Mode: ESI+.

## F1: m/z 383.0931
'225.1100': 100; '383.0943': 94 [C15H20NaO10+ precursor]; '181.0836': 29 [C8H14NaO3+]; '185.0425': 26 [C6H10NaO5+]; '223.0940': 16 [C10H16NaO4+]; '221.0425': 16 [C9H10NaO5+]; '183.0992': 13 [C8H16NaO3+]; '157.0497': 12 [C7H9O4+]; '217.0743': 12; '221.0787': 10 [C10H14NaO4+]; '97.0286': 10 [C5H5O2+]; '220.0710': 10; '241.0379': 9; '70.0657': 8; '127.0391': 8 [C6H7O3+]; '365.1275': 8; '125.0962': 8; '145.0502': 5 [C6H9O4+]; '140.0683': 4; '223.0408': 4; '85.0287': 4 [C4H5O2+]; '167.1066': 4; '103.0387': 4; '143.1066': 3; '199.0646': 3; '250.1190': 3; '205.0197': 3; '115.0395': 3; '163.0615': 2; '185.1161': 2; '69.0704': 2; '71.8809': 2; '55.9608': 2.
ID: C15H20NaO10+; most likely C15H20O10 as [M+Na]+. No structure assigned. This scan alone may not settle the call. (p = 0.87). Retention time: 59 s.

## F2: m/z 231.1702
'86.0966': 100 [C5H12N+]; '72.0811': 83 [C4H10N+]; '97.0649': 35 [C6H9O+]; '85.0286': 10 [C4H5O2+]; '197.0810': 10; '99.0442': 10 [C5H7O2+]; '139.0755': 9 [C8H11O2+ (loss of C3H12N2O)]; '111.0805': 9 [C7H11O+]; '231.1706': 8 [C11H23N2O3+ precursor]; '113.0598': 7 [C6H9O2+]; '95.0492': 7 [C6H7O+]; '107.0856': 7 [C8H11+]; '215.0916': 6; '213.0436': 5; '132.1022': 5 [C6H14NO2+ (loss of C5H9NO)]; '81.0701': 5 [C6H9+]; '109.0650': 5 [C7H9O+]; '155.0707': 5; '195.1019': 5; '185.1645': 5 [C10H21N2O+ (loss of CH2O2)]; '137.0600': 5; '55.0548': 5 [C4H7+]; '151.0760': 4; '167.0702': 4; '85.0651': 4 [C5H9O+]; '123.0807': 4; '179.0710': 4; '213.1119': 4; '111.0440': 4; '95.0856': 4; '149.0965': 3; '93.0700': 3; '177.0910': 3; '129.0544': 3; '71.0494': 3; '125.0960': 3.
ID: C11H23N2O3+; most likely C11H22N2O3 as [M+H]+. No structure assigned. Likely class: Carboxylic acids and derivatives. This scan alone may not settle the call. (p = 0.92). Retention time: 55 s.
Possible structures for C11H22N2O3 [M+H]+ (probability): Valylleucine, CC(C)CC(NC(=O)C(N)C(C)C)C(=O)O 6%; ValylIsoleucine, CCC(C)C(NC(=O)C(N)C(C)C)C(=O)O 6%; something else 88%

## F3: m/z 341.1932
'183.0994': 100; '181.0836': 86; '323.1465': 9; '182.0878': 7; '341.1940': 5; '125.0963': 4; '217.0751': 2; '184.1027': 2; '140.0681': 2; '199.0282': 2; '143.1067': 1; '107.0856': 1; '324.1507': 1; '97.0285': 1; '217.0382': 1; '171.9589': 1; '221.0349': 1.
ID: Ranked ion formulas (unconfirmed): C16H30NaO6+, score 0.09. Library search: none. Retention time: 58 s.

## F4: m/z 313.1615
'313.1618': 100 [C14H26NaO6+ precursor]; '183.0992': 27 [C8H16NaO3+]; '267.0517': 20; '151.0384': 7 [C8H7O3+]; '125.0962': 4; '143.1066': 4 [C8H15O2+]; '249.0412': 4; '295.1147': 4; '199.0640': 3; '217.0748': 3; '206.0693': 2; '107.0855': 2 [C8H11+]; '124.9525': 2; '99.0437': 1 [C5H7O2+]; '85.0650': 1 [C5H9O+]; '282.9903': 1; '295.1439': 1; '254.9949': 1; '205.0398': 1; '184.1017': 1; '201.0423': 1; '141.0910': 1 [C8H13O2+]; '81.0700': 1 [C6H9+]; '70.0656': 1; '123.0803': 1; '69.0702': 1; '95.0857': 1; '165.0885': 1; '248.0356': 1; '71.0497': 1; '109.0649': 1; '167.0706': 1; '215.1455': 1; '76.0355': 1.
ID: C14H26NaO6+; most likely C14H26O6 as [M+Na]+. No structure assigned. This scan alone may not settle the call. (p = 0.89). Retention time: 54 s.

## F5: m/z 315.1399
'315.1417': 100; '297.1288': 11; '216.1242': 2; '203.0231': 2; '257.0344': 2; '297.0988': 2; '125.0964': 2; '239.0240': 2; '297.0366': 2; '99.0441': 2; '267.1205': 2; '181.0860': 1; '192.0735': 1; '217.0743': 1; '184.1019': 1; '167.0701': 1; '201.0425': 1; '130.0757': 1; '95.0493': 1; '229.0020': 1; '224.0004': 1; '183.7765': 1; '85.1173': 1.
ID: Neutral losses: H2O to 297.1288. By mass alone: 95.0493 C6H7O+. Ranked ion formulas (unconfirmed): C10H23N2O9+, score 0.16. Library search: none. Retention time: 52 s.

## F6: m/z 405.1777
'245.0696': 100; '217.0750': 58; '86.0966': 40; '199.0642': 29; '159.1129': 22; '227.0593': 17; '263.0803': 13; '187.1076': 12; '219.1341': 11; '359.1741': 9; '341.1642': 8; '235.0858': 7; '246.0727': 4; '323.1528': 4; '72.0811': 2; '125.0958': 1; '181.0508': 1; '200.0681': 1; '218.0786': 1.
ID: By mass alone: 159.1129 C7H15N2O2+, 86.0966 C5H12N+. Commonly read as 86.0966 (leucine or isoleucine immonium), though other structures fit. Ranked ion formulas (unconfirmed): C22H26N2NaO4+, score 0.15. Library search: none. Retention time: 52 s.

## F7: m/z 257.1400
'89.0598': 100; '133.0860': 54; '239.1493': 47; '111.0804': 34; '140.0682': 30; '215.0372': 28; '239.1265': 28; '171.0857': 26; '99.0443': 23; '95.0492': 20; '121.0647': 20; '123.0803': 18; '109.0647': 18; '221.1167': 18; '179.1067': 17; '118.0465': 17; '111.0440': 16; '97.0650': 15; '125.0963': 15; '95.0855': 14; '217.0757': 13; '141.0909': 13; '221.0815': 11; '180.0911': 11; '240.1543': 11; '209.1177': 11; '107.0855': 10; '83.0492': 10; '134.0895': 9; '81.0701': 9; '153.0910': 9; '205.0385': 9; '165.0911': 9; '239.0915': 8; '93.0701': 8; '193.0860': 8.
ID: By mass alone: 107.0855 C8H11+, 99.0443 C5H7O2+, 97.0650 C6H9O+, 95.0855 C7H11+, 95.0492 C6H7O+, 93.0701 C7H9+, 89.0598 C4H9O2+, 83.0492 C5H7O+, 81.0701 C6H9+. Commonly read as 89.0598 (polyethylene glycol unit), though other structures fit. Formula: undetermined. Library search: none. Retention time: 60 s.

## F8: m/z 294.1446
'276.1340': 100 [C14H18N3O3+ (loss of H2O)]; '166.0865': 78 [C9H12NO2+]; '120.0808': 75 [C8H10N+]; '83.0605': 55 [C4H7N2+]; '231.1130': 41 [C13H15N2O2+ (loss of CH5NO2)]; '84.0446': 40 [C4H6NO+]; '277.1172': 33 [C14H17N2O4+ (loss of NH3)]; '171.0857': 32; '125.0962': 17; '143.1065': 15 [C8H15O2+]; '99.0441': 15 [C5H7O2+]; '259.1172': 14; '137.0601': 14 [C8H9O2+]; '180.0910': 14; '101.0710': 13 [C4H9N2O+]; '107.0857': 13 [C8H11+]; '125.0600': 12 [C7H9O2+]; '199.0647': 12; '86.0967': 12 [C5H12N+]; '230.1292': 11 [C13H16N3O+ (loss of CH2O2 + H2O)]; '186.0916': 11 [C12H12NO+]; '162.0804': 11; '217.0757': 11; '167.0700': 11 [C9H11O3+]; '143.0704': 10 [C7H11O3+]; '97.0650': 10 [C6H9O+]; '241.1080': 10; '276.1592': 7; '109.0647': 6 [C7H9O+]; '214.0862': 6 [C13H12NO2+ (loss of CH8N2O2)]; '118.0464': 6; '95.0490': 6 [C6H7O+]; '205.0816': 5; '193.0811': 5; '165.0544': 5 [C9H9O3+]; '85.0284': 5 [C4H5O2+].
ID: Tentatively Gln-Phe, NC(=O)CCC(N)C(=O)NC(Cc1ccccc1)C(=O)O or a related isomer (C14H19N3O4, [M+H]+). Likely class: Carboxylic acids and derivatives. (p = 0.59). Retention time: 56 s.
Possible structures for C14H19N3O4 [M+H]+ (probability): Gln-Phe, NC(=O)CCC(N)C(=O)NC(Cc1ccccc1)C(=O)O 59%; something else 41%

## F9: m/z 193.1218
'133.1012': 100; '118.0464': 66; '105.0700': 25 [C8H9+ (loss of C4H8O2)]; '135.0805': 24; '93.0700': 22 [C7H9+]; '175.1118': 22 [C12H15O+ (loss of H2O)]; '133.0647': 20 [C9H9O+ (loss of C3H8O)]; '193.1210': 20 [C12H17O2+ precursor]; '87.0443': 17 [C4H7O2+]; '107.9599': 17; '95.0492': 17 [C6H7O+ (loss of C6H10O)]; '99.0441': 16 [C5H7O2+ (loss of C7H10)]; '107.0857': 16 [C8H11+ (loss of C4H6O2)]; '167.0661': 16; '109.0412': 16; '81.0701': 16 [C6H9+]; '135.0440': 14 [C8H7O2+ (loss of C4H10)]; '127.0516': 14; '147.0802': 14 [C10H11O+ (loss of C2H6O)]; '147.1170': 13 [C11H15+ (loss of CH2O2)]; '56.9653': 12; '123.0807': 11; '119.0856': 11 [C9H11+ (loss of C3H6O2)]; '95.0857': 10 [C7H11+ (loss of C5H6O2)]; '151.0757': 10 [C9H11O2+ (loss of C3H6)]; '71.0495': 10 [C4H7O+]; '149.0562': 9; '55.0548': 9 [C4H7+]; '109.0650': 9 [C7H9O+ (loss of C5H8O)]; '91.0543': 8 [C7H7+]; '59.0497': 8 [C3H7O+]; '174.1279': 8; '161.0600': 8; '170.0411': 7; '179.0471': 7; '139.0753': 7 [C8H11O2+ (loss of C4H6)].
ID: C12H17O2+; most likely C12H16O2 as [M+H]+. No structure assigned. (p = 0.87). Retention time: 60 s.

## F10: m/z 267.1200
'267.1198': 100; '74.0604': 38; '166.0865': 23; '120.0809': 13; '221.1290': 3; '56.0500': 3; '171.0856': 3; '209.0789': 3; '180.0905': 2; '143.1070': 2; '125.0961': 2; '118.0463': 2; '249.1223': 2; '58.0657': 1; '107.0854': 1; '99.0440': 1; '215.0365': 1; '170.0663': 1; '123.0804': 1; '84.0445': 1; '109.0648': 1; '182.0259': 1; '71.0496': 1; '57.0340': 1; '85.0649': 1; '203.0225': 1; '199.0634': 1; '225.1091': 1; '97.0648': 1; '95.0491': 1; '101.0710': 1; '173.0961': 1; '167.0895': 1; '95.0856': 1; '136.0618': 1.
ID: By mass alone: 143.1070 C8H15O2+, 120.0809 C8H10N+, 74.0604 C3H8NO+, 56.0500 C3H6N+. Commonly read as 120.0809 (phenylalanine immonium), though other structures fit. Formula: undetermined. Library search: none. Retention time: 61 s.

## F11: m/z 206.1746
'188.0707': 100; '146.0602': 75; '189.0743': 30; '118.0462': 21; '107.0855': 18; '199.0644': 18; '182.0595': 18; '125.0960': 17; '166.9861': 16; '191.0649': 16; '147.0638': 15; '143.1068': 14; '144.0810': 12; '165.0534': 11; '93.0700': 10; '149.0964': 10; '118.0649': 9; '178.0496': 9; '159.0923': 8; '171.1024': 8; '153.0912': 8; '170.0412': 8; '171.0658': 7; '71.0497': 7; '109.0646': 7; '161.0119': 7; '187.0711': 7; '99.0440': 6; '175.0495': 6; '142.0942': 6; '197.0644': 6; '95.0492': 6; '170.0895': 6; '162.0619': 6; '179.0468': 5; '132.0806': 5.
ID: The ion is C10H24NO3+. This scan alone may not settle the call. Some main peaks are unassigned, so the spectrum may be mixed. Retention time: 58 s.

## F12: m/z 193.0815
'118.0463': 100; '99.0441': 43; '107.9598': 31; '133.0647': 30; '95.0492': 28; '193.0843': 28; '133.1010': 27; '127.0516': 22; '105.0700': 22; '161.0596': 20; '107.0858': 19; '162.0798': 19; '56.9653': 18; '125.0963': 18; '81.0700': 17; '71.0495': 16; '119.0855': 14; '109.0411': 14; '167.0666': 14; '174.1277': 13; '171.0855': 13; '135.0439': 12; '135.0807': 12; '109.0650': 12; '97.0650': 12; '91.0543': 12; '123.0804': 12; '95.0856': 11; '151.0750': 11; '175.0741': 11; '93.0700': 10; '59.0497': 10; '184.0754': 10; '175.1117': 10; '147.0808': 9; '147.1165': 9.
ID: By mass alone: 107.0858 C8H11+, 93.0700 C7H9+, 91.0543 C7H7+, 81.0700 C6H9+, 59.0497 C3H7O+. Formula: undetermined. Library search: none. Retention time: 53 s.

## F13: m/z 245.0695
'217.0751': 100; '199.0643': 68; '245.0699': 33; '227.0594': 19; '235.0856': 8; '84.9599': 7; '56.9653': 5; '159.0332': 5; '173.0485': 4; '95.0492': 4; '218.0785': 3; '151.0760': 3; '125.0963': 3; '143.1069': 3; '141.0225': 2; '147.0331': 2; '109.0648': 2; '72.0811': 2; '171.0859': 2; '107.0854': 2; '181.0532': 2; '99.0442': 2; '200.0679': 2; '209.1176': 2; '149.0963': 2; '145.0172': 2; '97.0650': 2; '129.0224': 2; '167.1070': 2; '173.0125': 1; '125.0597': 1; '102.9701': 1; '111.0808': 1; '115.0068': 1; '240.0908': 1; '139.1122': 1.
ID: Reads as metal adduct ion. (p = 0.85). Retention time: 61 s.

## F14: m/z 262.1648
'217.0749': 100; '245.0699': 73; '143.1068': 65 [C8H15O2+]; '199.0641': 63; '72.0811': 58; '125.0961': 45; '151.0754': 45 [C9H11O2+]; '107.0856': 28 [C8H11+]; '95.0491': 25 [C6H7O+]; '127.0755': 22 [C7H11O2+]; '181.0854': 22 [C10H13O3+ (loss of C2H11NO2)]; '139.0756': 21 [C8H11O2+]; '209.1174': 20 [C12H17O3+ (loss of 2 H2O + NH3)]; '99.0442': 20 [C5H7O2+]; '227.0598': 20; '109.0649': 17 [C7H9O+]; '227.0915': 17; '209.0817': 17; '169.0859': 17 [C9H13O3+ (loss of C3H11NO2)]; '199.0951': 17; '71.0496': 15 [C4H7O+]; '167.1067': 14 [C10H15O2+ (loss of C2H9NO3)]; '97.0649': 14 [C6H9O+]; '113.0598': 14 [C6H9O2+]; '149.0963': 13; '191.1065': 13 [C12H15O2+ (loss of H9NO3)]; '243.0312': 13; '227.1281': 13 [C12H19O4+ (loss of H2O + NH3)]; '165.0913': 13 [C10H13O2+ (loss of C2H11NO3)]; '144.1104': 12; '163.0756': 12 [C10H11O2+ (loss of C2H13NO3)]; '86.0965': 12; '123.0805': 12; '85.0649': 11 [C5H9O+]; '235.0852': 10; '126.0999': 10.
ID: The ion is C12H24NO5+. (p = 0.97). Retention time: 53 s.

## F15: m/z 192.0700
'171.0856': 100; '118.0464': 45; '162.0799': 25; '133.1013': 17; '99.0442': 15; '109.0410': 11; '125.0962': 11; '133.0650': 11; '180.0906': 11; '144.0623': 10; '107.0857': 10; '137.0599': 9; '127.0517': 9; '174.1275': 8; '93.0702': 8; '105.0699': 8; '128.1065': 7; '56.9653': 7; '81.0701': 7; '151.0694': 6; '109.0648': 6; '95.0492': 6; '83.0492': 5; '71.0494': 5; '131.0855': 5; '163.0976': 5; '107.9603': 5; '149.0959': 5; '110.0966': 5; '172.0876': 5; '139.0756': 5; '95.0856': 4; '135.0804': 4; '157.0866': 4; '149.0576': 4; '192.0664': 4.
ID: Best ion formula, uncertain: C7H14NO3S+. This scan alone may not settle the call. Some main peaks are unassigned, so the spectrum may be mixed. Retention time: 60 s.

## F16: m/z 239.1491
'89.0598': 100 [C4H9O2+]; '133.0860': 40; '217.0748': 14; '199.0639': 11; '239.1482': 7 [C10H23O6+ precursor]; '221.0794': 6; '95.0495': 5 [C6H7O+]; '99.0443': 5 [C5H7O2+]; '111.0806': 5 [C7H11O+]; '123.0805': 4; '221.1177': 4; '109.0648': 4 [C7H9O+]; '107.0856': 4; '177.1124': 4; '111.0441': 4; '95.0856': 4; '175.0758': 3; '97.0648': 3; '107.0701': 3; '179.0698': 3; '135.0805': 3; '151.0971': 3; '193.0861': 3; '161.0966': 3; '151.0759': 3; '179.1069': 3; '81.0700': 3; '175.1122': 3; '139.0754': 3; '203.0703': 3; '147.0805': 2; '87.0444': 2; '165.0913': 2; '69.0704': 2; '203.1069': 2; '125.0598': 1.
ID: Likely pentaethylene glycol, OCCOCCOCCOCCOCCO (C10H22O6, [M+H]+). (p = 0.76). Retention time: 56 s.
Possible structures for C10H22O6 [M+H]+ (probability): pentaethylene glycol, OCCOCCOCCOCCOCCO 76%; something else 24%

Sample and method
Source: Homo sapiens
Mass spectrometer: Q Exactive
Preparation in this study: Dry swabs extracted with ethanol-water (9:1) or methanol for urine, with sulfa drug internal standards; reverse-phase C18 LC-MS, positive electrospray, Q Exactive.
Material: oral cavity
Clinical group: healthy
Method: C18 positive ESI, Q Exactive
Extract: ethanol-water (9:1)
Dataset: Amerindians UrbanizationGradient
Keywords: feces, urine, skin, urban
